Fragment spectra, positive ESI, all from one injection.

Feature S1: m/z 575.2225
189.0311 / 924;
203.1773 / 1249;
231.1414 / 768;
261.0458 / 1188;
261.1086 / 2473 <C13H18NaO4+>;
262.1103 / 732;
329.2319 / 804;
337.0436 / 756;
337.1039 / 9999;
338.1096 / 4921;
365.0491 / 912;
365.1330 / 6772 <C20H22NaO5+>;
366.1258 / 1164;
517.2546 / 1393;
573.2715 / 948;
573.3215 / 2376;
573.3491 / 1932;
573.4384 / 1572
Result: Likely formula C31H36O9 ([M+Na]+, ion C31H36NaO9+). This scan alone may not settle the call. Estimated probability 0.73. Observed at 7.4 min.

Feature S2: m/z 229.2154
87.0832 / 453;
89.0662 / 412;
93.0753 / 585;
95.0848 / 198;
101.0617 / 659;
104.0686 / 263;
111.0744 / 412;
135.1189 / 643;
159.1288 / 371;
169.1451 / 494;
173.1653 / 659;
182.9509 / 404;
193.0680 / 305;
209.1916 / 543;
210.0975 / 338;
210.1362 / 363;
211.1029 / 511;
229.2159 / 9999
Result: The ion is C14H29O2+. This scan alone may not settle the call. Observed at 7.0 min.

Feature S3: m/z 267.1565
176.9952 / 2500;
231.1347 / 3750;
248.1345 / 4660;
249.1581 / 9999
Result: Best ion formula, uncertain: C15H23O4+. This scan alone may not settle the call. Observed at 7.0 min.

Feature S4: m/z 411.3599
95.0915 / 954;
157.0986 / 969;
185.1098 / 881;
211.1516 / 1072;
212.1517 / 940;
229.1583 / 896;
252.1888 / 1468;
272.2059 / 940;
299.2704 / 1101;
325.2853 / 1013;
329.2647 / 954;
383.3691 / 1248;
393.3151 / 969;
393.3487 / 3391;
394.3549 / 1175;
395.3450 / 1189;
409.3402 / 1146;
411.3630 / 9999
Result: Best ion formula, uncertain: C29H47O+. Observed at 7.1 min.

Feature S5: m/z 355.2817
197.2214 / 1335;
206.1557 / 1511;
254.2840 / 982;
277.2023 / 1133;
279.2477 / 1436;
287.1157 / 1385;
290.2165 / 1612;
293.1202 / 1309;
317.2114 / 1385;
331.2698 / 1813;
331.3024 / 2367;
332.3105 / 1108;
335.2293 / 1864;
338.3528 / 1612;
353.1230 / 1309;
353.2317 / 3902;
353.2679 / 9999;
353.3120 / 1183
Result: Best ion formula, uncertain: C19H40NaO4+. This ion alone may not settle the call. Observed at 7.1 min.

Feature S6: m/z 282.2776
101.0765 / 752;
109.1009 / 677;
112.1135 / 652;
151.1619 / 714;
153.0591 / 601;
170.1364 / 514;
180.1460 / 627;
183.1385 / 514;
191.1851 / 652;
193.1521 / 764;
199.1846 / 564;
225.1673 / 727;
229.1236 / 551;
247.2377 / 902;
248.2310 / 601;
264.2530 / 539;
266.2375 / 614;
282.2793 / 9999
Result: Best ion formula, uncertain: C18H36NO+. This scan alone may not settle the call. Observed at 7.2 min.

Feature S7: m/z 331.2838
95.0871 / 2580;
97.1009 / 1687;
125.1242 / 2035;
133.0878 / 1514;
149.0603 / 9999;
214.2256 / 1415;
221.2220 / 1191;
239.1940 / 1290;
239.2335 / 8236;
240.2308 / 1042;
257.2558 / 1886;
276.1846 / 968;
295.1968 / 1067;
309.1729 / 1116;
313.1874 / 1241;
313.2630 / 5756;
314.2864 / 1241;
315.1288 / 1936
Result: The ion is C19H39O4+. This scan alone may not settle the call. Much of the strong signal is not assigned to this ion. Observed at 7.2 min.

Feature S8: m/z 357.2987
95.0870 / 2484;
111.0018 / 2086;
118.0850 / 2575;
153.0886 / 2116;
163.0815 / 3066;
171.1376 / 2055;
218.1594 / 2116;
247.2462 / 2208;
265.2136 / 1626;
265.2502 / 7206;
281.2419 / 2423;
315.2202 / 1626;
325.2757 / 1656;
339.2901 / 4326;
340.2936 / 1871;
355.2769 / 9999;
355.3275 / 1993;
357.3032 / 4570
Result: Likely formula C21H40O4 ([M+H]+, ion C21H41O4+). Much of the strong signal is not assigned to this ion. Observed at 7.3 min.

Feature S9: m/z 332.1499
89.0587 / 1438;
149.0264 / 1775;
149.0606 / 9999 <C9H9O2+>;
151.0988 / 562;
153.1278 / 899 <C10H17O+>;
165.0599 / 1304;
200.1798 / 1213;
233.1211 / 944;
257.1941 / 1213;
259.1602 / 1034;
291.2040 / 1573;
313.1402 / 966;
313.2649 / 652;
315.1231 / 899 <C18H19O5+>;
316.1165 / 742 <C17H18NO5+>;
317.1350 / 517;
330.2667 / 1371
Result: Likely formula C18H18O5 ([M+NH4]+, ion C18H22NO5+). This scan alone may not settle the call. Estimated probability 0.85. Observed at 7.4 min.
Structure candidates for C18H18O5 [M+NH4]+, most likely first: Diethylene glycol dibenzoate, O=C(OCCOCCOC(=O)c1ccccc1)c1ccccc1: 43%; none of these: 57%

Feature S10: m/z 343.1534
104.9990 / 576;
105.0326 / 1612 <C7H5O+>;
105.0678 / 555;
106.0237 / 618;
106.0420 / 419;
163.0087 / 429;
163.0262 / 482;
163.0386 / 492 <C9H7O3+>;
163.0767 / 9999 <C10H11O2+>;
164.0792 / 2282;
307.2625 / 890;
341.3163 / 597
Result: [M+H]+ of C20H22O5; probably Di(propylene glycol) dibenzoate, CC(COCC(C)OC(=O)c1ccccc1)OC(=O)c1ccccc1 or a near isomer. Class: Benzene and substituted derivatives. This scan alone may not settle the call. Estimated probability 0.79. Observed at 7.4 min.
Structure candidates for C20H22O5 [M+H]+, most likely first: Di(propylene glycol) dibenzoate, CC(COCC(C)OC(=O)c1ccccc1)OC(=O)c1ccccc1: 39%; 2-(2-benzoyloxypropoxy)propyl benzoate, CC(COC(=O)c1ccccc1)OCC(C)OC(=O)c1ccccc1: 9%; 3-(3-benzoyloxypropoxy)propyl benzoate, O=C(OCCCOCCCOC(=O)c1ccccc1)c1ccccc1: 8%; 2-(1-benzoyloxypropan-2-yloxy)propyl benzoate, CC(COC(=O)c1ccccc1)OC(C)COC(=O)c1ccccc1: 7%; none of these: 37%

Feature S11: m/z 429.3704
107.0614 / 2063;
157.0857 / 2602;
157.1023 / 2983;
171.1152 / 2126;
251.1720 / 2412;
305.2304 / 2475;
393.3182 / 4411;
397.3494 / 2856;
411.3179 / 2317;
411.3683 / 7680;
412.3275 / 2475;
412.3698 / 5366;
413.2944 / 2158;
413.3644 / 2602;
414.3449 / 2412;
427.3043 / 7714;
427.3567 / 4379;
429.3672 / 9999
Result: Best ion formula, uncertain: C29H49O2+. This scan alone may not settle the call. Much of the strong signal is not assigned to this ion. Observed at 7.4 min.

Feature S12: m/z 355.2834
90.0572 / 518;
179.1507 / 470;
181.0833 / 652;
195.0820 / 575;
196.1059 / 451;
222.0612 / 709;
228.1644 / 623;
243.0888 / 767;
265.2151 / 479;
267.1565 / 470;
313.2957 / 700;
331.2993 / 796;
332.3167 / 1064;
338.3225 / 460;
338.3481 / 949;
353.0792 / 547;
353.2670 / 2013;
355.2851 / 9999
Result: Best ion formula, uncertain: C21H39O4+. Observed at 7.1 min.

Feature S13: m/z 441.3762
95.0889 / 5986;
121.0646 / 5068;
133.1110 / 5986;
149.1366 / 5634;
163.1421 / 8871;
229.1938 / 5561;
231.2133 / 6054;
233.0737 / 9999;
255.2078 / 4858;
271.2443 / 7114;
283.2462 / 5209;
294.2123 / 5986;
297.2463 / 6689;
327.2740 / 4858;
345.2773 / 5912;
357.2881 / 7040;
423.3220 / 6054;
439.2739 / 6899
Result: Best ion formula, uncertain: C30H49O2+. This scan alone may not settle the call. Much of the strong signal is not assigned to this ion. Observed at 7.5 min.

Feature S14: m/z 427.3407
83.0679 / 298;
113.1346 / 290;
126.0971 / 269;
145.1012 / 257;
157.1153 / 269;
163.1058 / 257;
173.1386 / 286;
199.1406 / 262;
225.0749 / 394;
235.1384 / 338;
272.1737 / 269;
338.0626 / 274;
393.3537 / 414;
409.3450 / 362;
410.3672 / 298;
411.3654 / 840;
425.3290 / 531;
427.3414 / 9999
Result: Precursor loses H2S to 393.3537. By mass alone: 163.1058 C6H15N2O3+. Observed at 7.1 min.

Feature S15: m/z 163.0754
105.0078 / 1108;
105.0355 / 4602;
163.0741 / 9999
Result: Best ion formula, uncertain: C10H11O2+. This scan alone may not settle the call. Observed at 7.0 min.

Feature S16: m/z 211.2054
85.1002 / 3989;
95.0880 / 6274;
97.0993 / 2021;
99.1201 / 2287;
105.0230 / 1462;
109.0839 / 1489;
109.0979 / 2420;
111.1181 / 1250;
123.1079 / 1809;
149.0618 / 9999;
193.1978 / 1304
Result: The ion is C14H27O+. This scan alone may not settle the call. Much of the strong signal is not assigned to this ion. Observed at 7.0 min.

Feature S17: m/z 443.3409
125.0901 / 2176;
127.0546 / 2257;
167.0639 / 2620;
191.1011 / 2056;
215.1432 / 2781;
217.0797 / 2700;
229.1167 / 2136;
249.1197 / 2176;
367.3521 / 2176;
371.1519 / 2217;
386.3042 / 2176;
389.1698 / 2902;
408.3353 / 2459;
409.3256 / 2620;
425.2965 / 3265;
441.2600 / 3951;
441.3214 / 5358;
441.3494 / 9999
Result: By mass alone: 127.0546 C10H7+. Observed at 7.4 min.

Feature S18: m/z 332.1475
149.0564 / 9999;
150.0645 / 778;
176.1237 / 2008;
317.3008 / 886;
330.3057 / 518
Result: Best ion formula, uncertain: C18H22NO5+. This scan alone may not settle the call. Much of the strong signal is not assigned to this ion. Observed at 7.2 min.

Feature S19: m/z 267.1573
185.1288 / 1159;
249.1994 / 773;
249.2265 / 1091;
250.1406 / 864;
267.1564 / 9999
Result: Best ion formula, uncertain: C15H23O4+. This scan alone may not settle the call. Observed at 7.1 min.

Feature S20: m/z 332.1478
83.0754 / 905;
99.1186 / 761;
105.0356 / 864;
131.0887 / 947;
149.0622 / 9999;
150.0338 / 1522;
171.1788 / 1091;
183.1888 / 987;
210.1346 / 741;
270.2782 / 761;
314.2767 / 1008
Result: The ion is C18H22NO5+. This scan alone may not settle the call. Much of the strong signal is not assigned to this ion. Observed at 7.4 min.

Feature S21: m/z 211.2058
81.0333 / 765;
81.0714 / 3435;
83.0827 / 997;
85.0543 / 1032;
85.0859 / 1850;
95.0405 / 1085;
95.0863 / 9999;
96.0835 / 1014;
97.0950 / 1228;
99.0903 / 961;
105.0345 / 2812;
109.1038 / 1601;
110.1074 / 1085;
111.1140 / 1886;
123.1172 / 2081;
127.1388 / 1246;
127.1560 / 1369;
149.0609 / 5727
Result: The ion is C14H27O+. This scan alone may not settle the call. Observed at 6.9 min.

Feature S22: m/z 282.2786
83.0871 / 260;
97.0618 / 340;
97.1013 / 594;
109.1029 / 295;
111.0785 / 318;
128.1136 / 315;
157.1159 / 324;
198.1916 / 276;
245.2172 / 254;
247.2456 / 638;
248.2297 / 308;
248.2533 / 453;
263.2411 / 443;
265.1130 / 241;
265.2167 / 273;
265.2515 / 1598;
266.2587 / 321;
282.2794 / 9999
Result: Best ion formula, uncertain: C18H36NO+. Observed at 7.2 min.

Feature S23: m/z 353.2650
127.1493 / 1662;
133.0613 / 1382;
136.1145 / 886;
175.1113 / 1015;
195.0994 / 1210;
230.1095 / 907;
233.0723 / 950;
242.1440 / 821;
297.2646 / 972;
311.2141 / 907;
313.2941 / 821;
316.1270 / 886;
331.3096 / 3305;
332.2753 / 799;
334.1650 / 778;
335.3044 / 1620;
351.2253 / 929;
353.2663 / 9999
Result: The ion is C19H38NaO4+. This ion alone may not settle the call. Observed at 7.2 min.

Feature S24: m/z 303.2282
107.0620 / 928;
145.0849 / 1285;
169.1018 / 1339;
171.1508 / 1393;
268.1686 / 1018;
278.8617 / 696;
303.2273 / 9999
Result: The ion is C18H32NaO2+. This ion alone may not settle the call. Observed at 7.3 min.

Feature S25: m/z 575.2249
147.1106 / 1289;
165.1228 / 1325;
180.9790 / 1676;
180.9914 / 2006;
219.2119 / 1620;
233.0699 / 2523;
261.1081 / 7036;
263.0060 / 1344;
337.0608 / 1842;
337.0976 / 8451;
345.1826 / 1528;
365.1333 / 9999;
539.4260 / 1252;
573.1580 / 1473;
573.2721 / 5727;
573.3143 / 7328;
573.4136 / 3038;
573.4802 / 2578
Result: Best ion formula, uncertain: C31H36NaO9+. This scan alone may not settle the call. Observed at 7.4 min.

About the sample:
Source given for the study: environmental samples
MS platform: maXis
Study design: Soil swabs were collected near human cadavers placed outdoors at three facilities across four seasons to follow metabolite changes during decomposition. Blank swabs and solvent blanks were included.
Sample: setting: semi-arid steppe facility; material: soil swab near human cadaver; method: reverse phase C18, positive ESI, maXis II; treatment: cadaver decomposition
Project: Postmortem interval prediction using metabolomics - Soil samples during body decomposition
